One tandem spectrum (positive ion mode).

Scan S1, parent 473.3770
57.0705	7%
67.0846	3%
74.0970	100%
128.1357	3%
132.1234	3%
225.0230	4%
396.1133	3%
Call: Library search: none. Candidate ion formulas, none certain: C26H53N2O3S+ (47% of fragment height). Fragments with one fitting formula: 74.0970 C4H12N+. Retention 12.4 min.

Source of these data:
Source given for the study: environmental samples
Mass spectrometer: Q Exactive HF
Preparation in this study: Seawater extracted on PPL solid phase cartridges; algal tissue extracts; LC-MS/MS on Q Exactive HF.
Run details: material: seawater dissolved organic matter; setting: kelp forest site 2; water position: Benthos; extract: PPL solid phase extraction
Study: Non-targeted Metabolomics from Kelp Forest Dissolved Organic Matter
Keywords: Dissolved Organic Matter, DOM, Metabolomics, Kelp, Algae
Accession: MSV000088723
